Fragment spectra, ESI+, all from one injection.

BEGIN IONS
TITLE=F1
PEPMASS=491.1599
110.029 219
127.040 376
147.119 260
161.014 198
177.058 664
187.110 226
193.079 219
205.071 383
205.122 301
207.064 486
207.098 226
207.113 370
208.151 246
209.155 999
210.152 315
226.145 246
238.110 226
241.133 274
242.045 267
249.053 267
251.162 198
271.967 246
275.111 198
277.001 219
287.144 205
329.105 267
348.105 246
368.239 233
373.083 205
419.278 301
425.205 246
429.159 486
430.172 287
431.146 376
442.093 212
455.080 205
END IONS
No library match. No formula scored well. Losses from the precursor: C6H10O5 to 329.105. It comes off at 2.4 min.

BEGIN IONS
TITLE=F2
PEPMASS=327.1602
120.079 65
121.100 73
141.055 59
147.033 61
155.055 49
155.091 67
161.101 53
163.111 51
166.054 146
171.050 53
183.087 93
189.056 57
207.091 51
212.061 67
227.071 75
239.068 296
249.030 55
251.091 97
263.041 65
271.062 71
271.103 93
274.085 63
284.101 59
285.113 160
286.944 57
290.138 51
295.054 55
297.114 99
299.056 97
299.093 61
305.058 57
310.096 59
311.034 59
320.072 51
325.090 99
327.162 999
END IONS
Best ion formula, uncertain: C20H23O4+. It comes off at 2.1 min.

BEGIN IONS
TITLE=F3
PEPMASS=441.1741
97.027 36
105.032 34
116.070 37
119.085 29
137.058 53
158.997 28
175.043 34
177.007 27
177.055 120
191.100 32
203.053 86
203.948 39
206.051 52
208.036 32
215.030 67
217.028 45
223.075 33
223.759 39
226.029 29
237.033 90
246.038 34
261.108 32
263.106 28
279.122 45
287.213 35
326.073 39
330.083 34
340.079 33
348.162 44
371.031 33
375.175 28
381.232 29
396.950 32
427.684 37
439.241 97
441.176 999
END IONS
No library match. No formula scored well. Losses from the precursor: C6H10O5 to 279.122, C6H12O6 to 261.108. Small ions: 116.070 C5H10NO2+. It comes off at 1.5 min.

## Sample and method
Species: Citrus sinensis
Mass spectrometer: maXis 4G
Preparation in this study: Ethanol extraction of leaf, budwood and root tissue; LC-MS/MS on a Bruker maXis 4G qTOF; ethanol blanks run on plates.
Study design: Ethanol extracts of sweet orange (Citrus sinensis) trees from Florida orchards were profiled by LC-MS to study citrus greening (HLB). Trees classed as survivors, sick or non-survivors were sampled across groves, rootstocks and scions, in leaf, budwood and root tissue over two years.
Setting: orchard grove
Strain: Hamlin scion
Genotype: rootstock Swingle
Material: Leaf
Extract: ethanol
Disease rating: 3
Project: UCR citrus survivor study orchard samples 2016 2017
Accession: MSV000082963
